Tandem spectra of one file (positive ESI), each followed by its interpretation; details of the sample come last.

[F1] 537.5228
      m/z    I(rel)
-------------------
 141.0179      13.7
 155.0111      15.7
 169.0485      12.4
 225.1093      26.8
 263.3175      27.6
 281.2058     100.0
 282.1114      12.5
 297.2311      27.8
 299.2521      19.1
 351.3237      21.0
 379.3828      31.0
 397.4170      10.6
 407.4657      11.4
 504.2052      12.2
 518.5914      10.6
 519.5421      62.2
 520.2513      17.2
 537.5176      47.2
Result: Best ion formula, uncertain: C35H69O3+. This ion alone may not settle the call. Some main peaks are unassigned, so the spectrum may be mixed. Eluted at 3804 s.

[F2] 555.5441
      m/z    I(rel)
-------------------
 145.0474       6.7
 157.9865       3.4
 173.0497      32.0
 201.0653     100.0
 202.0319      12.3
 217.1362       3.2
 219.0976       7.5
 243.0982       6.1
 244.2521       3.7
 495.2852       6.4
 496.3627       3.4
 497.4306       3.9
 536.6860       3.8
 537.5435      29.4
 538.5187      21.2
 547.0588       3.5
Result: Best ion formula, uncertain: C34H71N2O3+. Eluted at 3836 s.

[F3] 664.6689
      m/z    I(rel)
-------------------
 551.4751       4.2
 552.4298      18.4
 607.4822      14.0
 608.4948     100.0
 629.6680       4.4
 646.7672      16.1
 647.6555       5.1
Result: Reads as inorganic or metal-containing ion. Estimated probability 0.80. Eluted at 3850 s.

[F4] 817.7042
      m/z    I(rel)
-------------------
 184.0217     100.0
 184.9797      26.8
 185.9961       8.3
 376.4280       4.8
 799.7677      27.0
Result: Best ion formula, uncertain: C47H96N2O6P+. What was isolated is the M+2 isotope of that ion. Eluted at 3802 s.

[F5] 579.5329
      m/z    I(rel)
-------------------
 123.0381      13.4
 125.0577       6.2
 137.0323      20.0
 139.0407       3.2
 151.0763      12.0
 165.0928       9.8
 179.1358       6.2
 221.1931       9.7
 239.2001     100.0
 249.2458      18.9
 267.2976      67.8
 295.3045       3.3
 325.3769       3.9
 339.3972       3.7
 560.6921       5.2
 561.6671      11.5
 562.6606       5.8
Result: The ion is C37H71O4+. A better scan would help confirm this. Eluted at 3801 s.

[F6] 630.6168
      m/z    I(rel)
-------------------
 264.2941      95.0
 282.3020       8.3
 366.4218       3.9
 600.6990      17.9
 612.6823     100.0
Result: The ion is C42H80NO2+. A better scan would help confirm this. Some main peaks are unassigned, so the spectrum may be mixed. Eluted at 3830 s.

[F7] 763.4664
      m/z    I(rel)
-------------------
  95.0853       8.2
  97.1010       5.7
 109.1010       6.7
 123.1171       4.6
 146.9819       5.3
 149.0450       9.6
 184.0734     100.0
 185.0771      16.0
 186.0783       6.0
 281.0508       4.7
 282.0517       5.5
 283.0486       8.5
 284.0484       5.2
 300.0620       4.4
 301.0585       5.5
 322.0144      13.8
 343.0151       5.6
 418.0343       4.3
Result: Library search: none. No formula scored well. Low-mass fragments fit 109.1010 C8H13+, 97.1010 C7H13+, 95.0853 C7H11+. Eluted at 3805 s.

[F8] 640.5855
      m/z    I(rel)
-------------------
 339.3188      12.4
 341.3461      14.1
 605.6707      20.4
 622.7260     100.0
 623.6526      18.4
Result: Reads as inorganic or metal-containing ion. Estimated probability 0.80. Eluted at 3806 s.

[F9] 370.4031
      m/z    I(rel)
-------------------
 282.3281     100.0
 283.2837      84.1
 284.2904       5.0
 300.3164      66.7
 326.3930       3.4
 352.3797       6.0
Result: The ion is C24H52NO+. A better scan would help confirm this. Some main peaks are unassigned, so the spectrum may be mixed. Eluted at 3834 s.

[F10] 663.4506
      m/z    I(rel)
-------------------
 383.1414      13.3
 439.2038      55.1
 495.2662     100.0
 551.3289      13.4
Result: Likely Tris(2,4-di-tert-butylphenyl)phosphate, CC(C)(C)c1ccc(OP(=O)(Oc2ccc(C(C)(C)C)cc2C(C)(C)C)Oc2ccc(C(C)(C)C)cc2C(C)(C)C)c(C(C)(C)C)c1 or a close isomer (C42H63O4P, [M+H]+). Likely class: Organic phosphoric acids and derivatives. Estimated probability 0.83. Eluted at 3860 s.
Structure candidates for C42H63O4P [M+H]+, most likely first: 43% Tris(2,4-di-tert-butylphenyl)phosphate, CC(C)(C)c1ccc(OP(=O)(Oc2ccc(C(C)(C)C)cc2C(C)(C)C)Oc2ccc(C(C)(C)C)cc2C(C)(C)C)c(C(C)(C)C)c1 | 3% tris(3,5-ditert-butylphenyl) phosphate, CC(C)(C)c1cc(OP(=O)(Oc2cc(C(C)(C)C)cc(C(C)(C)C)c2)Oc2cc(C(C)(C)C)cc(C(C)(C)C)c2)cc(C(C)(C)C)c1 | 54% something else
Peaks: m/z 551.3289 C34H48O4P+ (loss of C8H16) | m/z 495.2662 C30H40O4P+ (loss of C12H24) | m/z 439.2038 C26H32O4P+ | m/z 383.1414 C22H24O4P+

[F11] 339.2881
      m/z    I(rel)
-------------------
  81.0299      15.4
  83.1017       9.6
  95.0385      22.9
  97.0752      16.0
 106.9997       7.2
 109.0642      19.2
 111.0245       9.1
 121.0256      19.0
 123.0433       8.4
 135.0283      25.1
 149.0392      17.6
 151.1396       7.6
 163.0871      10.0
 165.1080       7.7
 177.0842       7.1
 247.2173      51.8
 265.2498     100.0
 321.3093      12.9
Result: Best ion formula, uncertain: C21H39O3+. A better scan would help confirm this. Some main peaks are unassigned, so the spectrum may be mixed. Eluted at 3814 s.

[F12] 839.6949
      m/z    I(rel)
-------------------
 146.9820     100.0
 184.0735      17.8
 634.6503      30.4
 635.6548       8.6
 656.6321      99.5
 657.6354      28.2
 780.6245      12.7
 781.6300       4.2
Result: C47H97N2NaO6P+; most likely C47H97N2O6P as [M+Na]+. No structure assigned. Likely class: Sphingolipids. Estimated probability 0.74. Eluted at 3850 s.
Peaks: m/z 780.6245 C44H88NNaO6P+ (loss of C3H9N) | m/z 634.6503 C42H84NO2+ | m/z 146.9820 C2H5NaO4P+

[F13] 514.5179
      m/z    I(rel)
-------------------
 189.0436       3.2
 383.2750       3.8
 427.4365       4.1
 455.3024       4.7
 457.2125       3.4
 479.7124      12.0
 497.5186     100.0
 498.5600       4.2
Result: Best ion formula, uncertain: C32H68NO3+. Estimated probability 0.55. Eluted at 3828 s.

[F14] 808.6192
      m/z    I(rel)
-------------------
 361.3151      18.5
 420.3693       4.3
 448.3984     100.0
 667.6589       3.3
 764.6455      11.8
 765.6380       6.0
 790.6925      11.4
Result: The ion is C47H87NO7P+. A better scan would help confirm this. Eluted at 3800 s.

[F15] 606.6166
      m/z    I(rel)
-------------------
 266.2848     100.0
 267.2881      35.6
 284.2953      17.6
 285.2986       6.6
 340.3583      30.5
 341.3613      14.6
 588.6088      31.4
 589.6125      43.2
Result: C40H80NO2+; most likely C40H79NO2 as [M+H]+. No structure assigned. Estimated probability 0.89. Eluted at 3843 s.
Structure candidates for C40H79NO2 [M+H]+, most likely first: 30% N-[(E,2S,3R)-3-hydroxyoctadec-4-en-2-yl]docosanamide, CCCCCCCCCCCCCC=CC(O)C(C)NC(=O)CCCCCCCCCCCCCCCCCCCCC | 70% something else
Peaks: m/z 588.6088 C40H78NO+ (loss of H2O) | m/z 340.3583 C22H46NO+ | m/z 284.2953 C18H38NO+ | m/z 266.2848 C18H36N+

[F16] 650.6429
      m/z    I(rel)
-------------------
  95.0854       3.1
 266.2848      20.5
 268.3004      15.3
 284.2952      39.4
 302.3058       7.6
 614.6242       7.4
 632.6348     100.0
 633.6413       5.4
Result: A weak lead: Cer 42:1;O2, C42H83NO3, [M+H]+. Estimated probability 0.67. Eluted at 3863 s.
Peaks: m/z 632.6348 C42H82NO2+ (loss of H2O) | m/z 614.6242 C42H80NO+ (loss of 2 H2O) | m/z 302.3058 C18H40NO2+ | m/z 284.2952 C18H38NO+ | m/z 268.3004 C18H38N+ | m/z 266.2848 C18H36N+

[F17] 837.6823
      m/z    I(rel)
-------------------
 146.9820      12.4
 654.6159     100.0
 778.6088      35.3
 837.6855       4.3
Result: Likely the lipid SM 42:1;O2 (C47H95N2O6P, [M+Na]+). Estimated probability 0.83. Eluted at 3802 s.
Peaks: m/z 837.6855 C47H95N2NaO6P+ (precursor) | m/z 778.6088 C44H86NNaO6P+ (loss of C3H9N) | m/z 654.6159 C42H81NNaO2+ (loss of C5H14NO4P) | m/z 146.9820 C2H5NaO4P+

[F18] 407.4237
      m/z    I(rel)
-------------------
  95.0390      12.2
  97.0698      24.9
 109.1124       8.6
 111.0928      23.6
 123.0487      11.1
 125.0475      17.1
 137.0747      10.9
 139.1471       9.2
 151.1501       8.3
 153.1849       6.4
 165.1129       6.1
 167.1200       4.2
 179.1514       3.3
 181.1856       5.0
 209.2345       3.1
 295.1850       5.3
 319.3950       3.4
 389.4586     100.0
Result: The ion is C28H55O+. A better scan would help confirm this. Some main peaks are unassigned, so the spectrum may be mixed. Eluted at 3832 s.

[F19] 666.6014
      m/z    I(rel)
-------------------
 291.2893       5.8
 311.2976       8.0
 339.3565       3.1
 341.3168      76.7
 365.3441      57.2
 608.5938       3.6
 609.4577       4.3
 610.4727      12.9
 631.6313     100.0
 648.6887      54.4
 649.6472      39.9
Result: The ion is C41H80NO5+. A better scan would help confirm this. Some main peaks are unassigned, so the spectrum may be mixed. Eluted at 3838 s.

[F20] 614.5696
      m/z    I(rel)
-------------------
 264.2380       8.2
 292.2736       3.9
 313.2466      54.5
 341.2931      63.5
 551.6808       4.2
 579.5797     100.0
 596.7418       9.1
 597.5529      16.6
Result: Best ion formula, uncertain: C37H76NO5+. Some main peaks are unassigned, so the spectrum may be mixed. Eluted at 3797 s.

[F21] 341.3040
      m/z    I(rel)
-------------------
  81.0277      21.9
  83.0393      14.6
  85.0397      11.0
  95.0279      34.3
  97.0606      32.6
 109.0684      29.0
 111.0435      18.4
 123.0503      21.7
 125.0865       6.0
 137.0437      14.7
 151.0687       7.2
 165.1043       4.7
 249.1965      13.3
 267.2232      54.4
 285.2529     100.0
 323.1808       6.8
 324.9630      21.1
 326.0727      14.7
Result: The ion is C21H41O3+. A better scan would help confirm this. Some main peaks are unassigned, so the spectrum may be mixed. Eluted at 3817 s.

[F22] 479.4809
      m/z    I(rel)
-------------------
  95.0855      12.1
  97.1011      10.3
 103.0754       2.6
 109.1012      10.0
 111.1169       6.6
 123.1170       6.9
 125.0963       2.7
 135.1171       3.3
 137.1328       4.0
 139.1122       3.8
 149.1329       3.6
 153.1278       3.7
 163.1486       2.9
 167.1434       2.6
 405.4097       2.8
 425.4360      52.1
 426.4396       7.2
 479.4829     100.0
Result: Best ion formula, uncertain: C32H63O2+. Estimated probability 0.58. Eluted at 3826 s.
Peaks: m/z 479.4829 C32H63O2+ (precursor) | m/z 425.4360 C28H57O2+ (loss of C4H6) | m/z 405.4097 C28H53O+ (loss of C4H10O) | m/z 167.1434 C11H19O+ | m/z 163.1486 C12H19+ | m/z 153.1278 C10H17O+ | m/z 149.1329 C11H17+ | m/z 139.1122 C9H15O+ | m/z 137.1328 C10H17+ | m/z 135.1171 C10H15+ | m/z 125.0963 C8H13O+ | m/z 123.1170 C9H15+ | m/z 111.1169 C8H15+ | m/z 109.1012 C8H13+ | m/z 103.0754 C5H11O2+ | m/z 97.1011 C7H13+ | m/z 95.0855 C7H11+

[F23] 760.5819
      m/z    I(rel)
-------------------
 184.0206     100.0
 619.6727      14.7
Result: The ion is C42H83NO8P+. A better scan would help confirm this. Eluted at 3864 s.

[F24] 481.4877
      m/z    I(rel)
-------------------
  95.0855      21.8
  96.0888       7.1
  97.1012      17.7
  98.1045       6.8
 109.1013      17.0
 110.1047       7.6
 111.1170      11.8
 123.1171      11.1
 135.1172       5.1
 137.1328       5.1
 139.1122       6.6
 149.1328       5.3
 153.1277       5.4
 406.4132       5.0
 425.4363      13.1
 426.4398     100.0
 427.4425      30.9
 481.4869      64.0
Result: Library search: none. No formula scored well. Low-mass fragments fit 153.1277 C10H17O+, 149.1328 C11H17+, 139.1122 C9H15O+, 137.1328 C10H17+, 135.1172 C10H15+, 123.1171 C9H15+, 111.1170 C8H15+, 109.1013 C8H13+, 97.1012 C7H13+, 95.0855 C7H11+. Eluted at 3831 s.

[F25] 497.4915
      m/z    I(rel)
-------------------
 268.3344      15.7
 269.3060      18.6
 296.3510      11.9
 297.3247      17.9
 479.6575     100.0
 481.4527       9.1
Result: Best ion formula, uncertain: C32H65O3+. A better scan would help confirm this. Eluted at 3828 s.

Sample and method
Species: Homo sapiens
Mass spectrometer: LTQ Orbitrap Velos
Method: lipidomics, positive mode
Treatment: MERS-CoV delta4b mutant infection
Material: Calu-3 2B4 cells
Time: 12 hours
Dataset: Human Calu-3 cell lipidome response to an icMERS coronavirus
